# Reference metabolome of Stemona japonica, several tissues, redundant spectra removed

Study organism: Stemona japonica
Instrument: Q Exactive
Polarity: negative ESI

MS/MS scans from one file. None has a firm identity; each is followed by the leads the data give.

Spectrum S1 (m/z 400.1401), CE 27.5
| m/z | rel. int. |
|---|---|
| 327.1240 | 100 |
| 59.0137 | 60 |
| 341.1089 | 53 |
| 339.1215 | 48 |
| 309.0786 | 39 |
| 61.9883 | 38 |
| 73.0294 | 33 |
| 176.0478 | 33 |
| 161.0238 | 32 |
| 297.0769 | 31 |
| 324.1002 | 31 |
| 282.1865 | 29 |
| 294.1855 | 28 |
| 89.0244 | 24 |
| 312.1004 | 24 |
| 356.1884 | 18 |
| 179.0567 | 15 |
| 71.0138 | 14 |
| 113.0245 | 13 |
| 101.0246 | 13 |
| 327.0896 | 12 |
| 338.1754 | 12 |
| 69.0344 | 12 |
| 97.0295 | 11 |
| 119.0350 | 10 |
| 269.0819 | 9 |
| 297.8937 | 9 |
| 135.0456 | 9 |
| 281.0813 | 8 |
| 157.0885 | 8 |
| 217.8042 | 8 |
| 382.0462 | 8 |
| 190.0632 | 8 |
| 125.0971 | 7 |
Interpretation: Tentative composition C21H22NO7-.
Peak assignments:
  59.0137: C2H3O2-
  69.0344: C4H5O-
  71.0138: C3H3O2-
  73.0294: C3H5O2-
  89.0244: C3H5O3-
  97.0295: C5H5O2-
  101.0246: C4H5O3-
  113.0245: C5H5O3-
  119.0350: C4H7O4-
  125.0971: C8H13O-
  135.0456: C8H7O2-
  161.0238: C9H5O3-
  176.0478: C10H8O3-•
  179.0567: C6H11O6-
  269.0819: C16H13O4-
  281.0813: C17H13O4-
  297.0769: C17H13O5-
  309.0786: C21H11NO2-•
  312.1004: C18H16O5-•
  324.1002: C19H16O5-•
  327.0896: C21H13NO3-•
  327.1240: C19H19O5- (C2H3NO2 lost)

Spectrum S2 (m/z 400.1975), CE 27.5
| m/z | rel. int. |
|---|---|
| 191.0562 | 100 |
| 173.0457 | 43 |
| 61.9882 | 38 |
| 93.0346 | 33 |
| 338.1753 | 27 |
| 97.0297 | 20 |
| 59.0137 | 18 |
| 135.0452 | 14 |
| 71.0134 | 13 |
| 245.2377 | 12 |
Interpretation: Tentative composition C19H30NO8-. The call may need more than this one scan.
Peak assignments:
  59.0137: C2H3O2-
  71.0134: C3H3O2-
  93.0346: C6H5O-
  97.0297: C5H5O2-
  135.0452: C8H7O2-
  173.0457: C7H9O5-
  191.0562: C7H11O6-

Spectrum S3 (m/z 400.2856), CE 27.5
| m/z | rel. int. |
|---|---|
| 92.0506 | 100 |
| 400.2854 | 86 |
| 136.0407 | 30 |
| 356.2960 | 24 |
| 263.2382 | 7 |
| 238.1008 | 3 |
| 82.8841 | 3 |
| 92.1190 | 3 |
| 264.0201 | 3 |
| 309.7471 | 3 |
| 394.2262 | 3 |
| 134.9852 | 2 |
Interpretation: A weak lead: FA 18:1 amide of 2-aminobenzoic acid, C25H39NO3, [M-H]-.
Peak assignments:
  92.0506: C6H6N-
  136.0407: C7H6NO2-
  263.2382: C18H31O-
  356.2960: C24H38NO- (CO2 lost)
  400.2854: precursor

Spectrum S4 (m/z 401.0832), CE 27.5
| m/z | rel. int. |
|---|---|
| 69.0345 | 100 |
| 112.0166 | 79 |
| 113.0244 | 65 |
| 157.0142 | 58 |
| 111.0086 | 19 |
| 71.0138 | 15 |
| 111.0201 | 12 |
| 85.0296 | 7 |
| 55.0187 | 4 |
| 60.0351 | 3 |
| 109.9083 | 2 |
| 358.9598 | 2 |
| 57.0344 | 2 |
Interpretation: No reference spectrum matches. Tentative formulas, best first: C15H17N2O11- (92% of fragment height). Top candidate: [M-H]- of C15H18N2O11. Assuming C15H17N2O11-: peaks explained: 157.0142 C6H5O5-, 113.0244 C5H5O3-, 111.0201 C4H3N2O2-, 111.0086 C5H3O3-, 85.0296 C4H5O2-, 71.0138 C3H3O2-, 69.0345 C4H5O-, 55.0187 C3H3O-.

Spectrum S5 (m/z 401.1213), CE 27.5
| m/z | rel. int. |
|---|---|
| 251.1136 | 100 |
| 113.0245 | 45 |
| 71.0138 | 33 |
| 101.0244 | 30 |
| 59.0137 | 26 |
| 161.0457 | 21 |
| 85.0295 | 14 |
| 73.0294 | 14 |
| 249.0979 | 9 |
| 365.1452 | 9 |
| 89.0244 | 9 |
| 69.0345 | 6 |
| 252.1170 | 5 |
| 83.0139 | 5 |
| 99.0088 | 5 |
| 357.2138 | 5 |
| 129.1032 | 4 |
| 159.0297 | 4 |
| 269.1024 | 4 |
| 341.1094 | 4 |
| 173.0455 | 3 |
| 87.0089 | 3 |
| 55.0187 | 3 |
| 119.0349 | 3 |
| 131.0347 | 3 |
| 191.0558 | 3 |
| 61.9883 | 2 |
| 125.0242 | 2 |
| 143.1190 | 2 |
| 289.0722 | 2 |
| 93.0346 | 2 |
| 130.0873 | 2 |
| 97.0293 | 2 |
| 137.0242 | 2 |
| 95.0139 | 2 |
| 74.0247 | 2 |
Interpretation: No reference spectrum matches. Tentative formulas, best first: C14H26O11P- (87% of fragment height); C16H21N2O10- (87% of fragment height). Assuming C14H26O11P-: peaks explained: 251.1136 C10H19O7-, 249.0979 C10H17O7-, 161.0457 C6H9O5-, 113.0245 C5H5O3-, 101.0244 C4H5O3-, 99.0088 C4H3O3-, 89.0244 C3H5O3-, 85.0295 C4H5O2-, 83.0139 C4H3O2-, 73.0294 C3H5O2-, 71.0138 C3H3O2-, 69.0345 C4H5O-, 59.0137 C2H3O2-.

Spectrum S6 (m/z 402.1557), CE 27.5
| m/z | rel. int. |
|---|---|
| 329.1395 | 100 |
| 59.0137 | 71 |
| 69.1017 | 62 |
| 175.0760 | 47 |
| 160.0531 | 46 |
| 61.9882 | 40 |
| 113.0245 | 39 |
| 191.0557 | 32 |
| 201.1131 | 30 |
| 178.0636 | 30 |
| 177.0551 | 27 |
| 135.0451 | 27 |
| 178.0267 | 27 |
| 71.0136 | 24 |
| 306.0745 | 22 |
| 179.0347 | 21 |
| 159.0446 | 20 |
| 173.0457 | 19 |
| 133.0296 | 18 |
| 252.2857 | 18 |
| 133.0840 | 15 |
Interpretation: Tentative composition C21H24NO7-.
Peak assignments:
  59.0137: C2H3O2-
  71.0136: C3H3O2-
  113.0245: C5H5O3-
  133.0296: C8H5O2-
  135.0451: C8H7O2-
  159.0446: C10H7O2-
  160.0531: C10H8O2-•
  173.0457: C7H9O5-
  175.0760: C11H11O2-
  177.0551: C10H9O3-
  178.0267: C9H6O4-•
  178.0636: C10H10O3-•
  179.0347: C9H7O4-
  191.0557: C7H11O6-
  201.1131: C10H17O4-
  306.0745: C15H14O7-•
  329.1395: C19H21O5- (C2H3NO2 lost)

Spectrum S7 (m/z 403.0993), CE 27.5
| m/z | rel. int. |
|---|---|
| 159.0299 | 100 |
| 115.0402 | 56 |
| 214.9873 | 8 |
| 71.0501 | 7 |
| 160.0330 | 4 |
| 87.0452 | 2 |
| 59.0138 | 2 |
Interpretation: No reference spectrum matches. No confident formula. By mass alone: 159.0299 C6H7O5-, 115.0402 C5H7O3-, 71.0501 C4H7O-.

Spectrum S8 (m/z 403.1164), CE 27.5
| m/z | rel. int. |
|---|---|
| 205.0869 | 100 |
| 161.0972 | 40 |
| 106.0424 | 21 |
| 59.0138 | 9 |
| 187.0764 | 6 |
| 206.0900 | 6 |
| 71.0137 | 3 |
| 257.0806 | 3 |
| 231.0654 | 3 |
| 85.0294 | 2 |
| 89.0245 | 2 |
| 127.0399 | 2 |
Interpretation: C18H24ClO8-; most likely C18H24O8 as [M+Cl]-. No structure assigned.
Peak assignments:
  59.0138: C2H3O2-
  106.0424: C7H6O-•
  161.0972: C11H13O-
  187.0764: C12H11O2-
  205.0869: C12H13O3-
